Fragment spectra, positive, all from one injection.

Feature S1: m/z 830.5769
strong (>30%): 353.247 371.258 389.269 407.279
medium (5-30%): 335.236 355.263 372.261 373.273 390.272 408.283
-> [2M+NH4]+ of C24H38O5; probably 3-Dehydrocholic acid, CC(CCC(=O)O)C1CCC2C3C(O)CC4CC(=O)CCC4(C)C3CC(O)C12C or a near isomer. Likely class: Steroids and steroid derivatives. Another ion of the same compound would help confirm this. RT = 246 s.
Assigned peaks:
  335.236 C24H31O+
  353.247 C24H33O2+
  355.263 C24H35O2+
  371.258 C24H35O3+
  373.273 C24H37O3+
  389.269 C24H37O4+
  407.279 C24H39O5+

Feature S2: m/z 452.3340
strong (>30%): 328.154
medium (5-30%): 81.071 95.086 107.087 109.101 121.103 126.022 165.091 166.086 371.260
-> Composition C26H46NO5+; not identified further. This scan alone may not settle the call. Much of the strong signal is not assigned to this ion. RT = 246 s

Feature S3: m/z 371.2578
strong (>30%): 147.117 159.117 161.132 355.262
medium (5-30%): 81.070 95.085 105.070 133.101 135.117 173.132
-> Composition C24H35O3+; not identified further. Likely class: Steroids and steroid derivatives. May be an in-source fragment. RT = 247 s.
Assigned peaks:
  81.070 C6H9+
  95.085 C7H11+
  105.070 C8H9+
  133.101 C10H13+
  135.117 C10H15+
  147.117 C11H15+
  159.117 C12H15+
  161.132 C12H17+
  173.132 C13H17+ loss of C11H18O3

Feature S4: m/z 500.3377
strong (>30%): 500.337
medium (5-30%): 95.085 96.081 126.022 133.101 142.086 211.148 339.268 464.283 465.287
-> Ion formula probably C30H46NO5+. Another ion of the same compound would help confirm this. RT = 247 s.
Assigned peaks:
  95.085 C7H11+
  96.081 C6H10N+
  133.101 C10H13+
  142.086 C7H12NO2+
  211.148 C16H19+
  339.268 C24H35O+ loss of C6H11NO4
  500.337 C30H46NO5+ (precursor)

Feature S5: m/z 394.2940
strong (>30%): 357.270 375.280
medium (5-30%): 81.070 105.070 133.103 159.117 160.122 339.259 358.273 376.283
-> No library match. Formula: undetermined. Small ions: 159.117 C12H15+, 105.070 C8H9+, 81.070 C6H9+. RT = 248 s

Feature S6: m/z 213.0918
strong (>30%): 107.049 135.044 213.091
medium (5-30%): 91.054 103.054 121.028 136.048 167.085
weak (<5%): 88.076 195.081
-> Tentatively Pinosylvin, Oc1cc(O)cc(C=Cc2ccccc2)c1 (C14H12O2, [M+H]+). Likely class: Stilbenes. RT = 248 s.
Assigned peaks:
  91.054 C7H7+ loss of C7H6O2
  103.054 C8H7+ loss of C6H6O2
  107.049 C7H7O+ loss of C7H6O
  121.028 C7H5O2+ loss of C7H8
  135.044 C8H7O2+ loss of C6H6
  167.085 C13H11+ loss of CH2O2
  195.081 C14H11O+ loss of H2O
  213.091 C14H13O2+ (precursor)
Candidates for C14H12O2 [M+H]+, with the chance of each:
  Pinosylvin, Oc1cc(O)cc(C=Cc2ccccc2)c1: 0.62
  2-phenyl-2,3-dihydro-1-benzofuran-4-ol, Oc1cccc2c1CC(c1ccccc1)O2: 0.04
  other: 0.34

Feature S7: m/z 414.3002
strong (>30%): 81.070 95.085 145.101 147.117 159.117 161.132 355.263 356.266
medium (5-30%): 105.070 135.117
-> Tentatively Glycoursodeoxycholic acid, CC(CCC(=O)NCC(=O)O)C1CCC2C3C(O)CC4CC(O)CCC4(C)C3CCC12C or a related isomer (C26H43NO5, [M+H-2H2O]+). Likely class: Steroids and steroid derivatives. RT = 249 s.
Assigned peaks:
  81.070 C6H9+
  95.085 C7H11+
  105.070 C8H9+
  135.117 C10H15+
  145.101 C11H13+
  147.117 C11H15+
  159.117 C12H15+
  161.132 C12H17+
  355.263 C24H35O2+ loss of C2H5NO
Candidates, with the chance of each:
  Glycoursodeoxycholic acid, CC(CCC(=O)NCC(=O)O)C1CCC2C3C(O)CC4CC(O)CCC4(C)C3CCC12C as [M+H-2H2O]+: 0.20
  Glycohyodeoxycholic acid, CC(CCC(=O)NCC(=O)O)C1CCC2C3CC(O)C4CC(O)CCC4(C)C3CCC12C as [M+H-2H2O]+: 0.08
  CC(CCC(=O)O)C1CCC2C3C(O)CC4CC(OC(=O)CN)CCC4(C)C3CCC12C as [M+H-2H2O]+: 0.07
  CC(CCC(=O)NCC(=O)O)C1CCC2C3CC=C4CC(O)CCC4(C)C3CCC12C as [M+H-H2O]+: 0.04
  other: 0.61

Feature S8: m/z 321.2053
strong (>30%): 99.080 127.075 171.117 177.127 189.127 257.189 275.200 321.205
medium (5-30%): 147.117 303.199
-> Ion C19H29O4+, likely [M+H]+ of C19H28O4; structure open. RT = 250 s.
Assigned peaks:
  99.080 C6H11O+
  127.075 C7H11O2+ loss of C12H18O2
  147.117 C11H15+ loss of C8H14O4
  171.117 C13H15+ loss of C6H14O4
  177.127 C12H17O+ loss of C7H12O3
  189.127 C13H17O+ loss of C6H12O3
  257.189 C18H25O+ loss of CH2O2 + H2O
  275.200 C18H27O2+ loss of CH2O2
  321.205 C19H29O4+ (precursor)

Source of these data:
Source: Mus musculus
Acquired on: Q-Exactive
Preparation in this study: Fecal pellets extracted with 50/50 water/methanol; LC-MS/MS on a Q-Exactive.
Dose: 8 weeks
Medium: high-fat diet
Material: feces
Treatment: intermittent hypoxia (IHH)
Extract: 50/50 water/methanol
Genotype: LDLR knockout
Cage: 1
Time: collection 14
Setting: In chamber
Latitude and longitude as deposited: 32.84 N, 117.26 W
Dataset: Mouse Fecal Metabolites
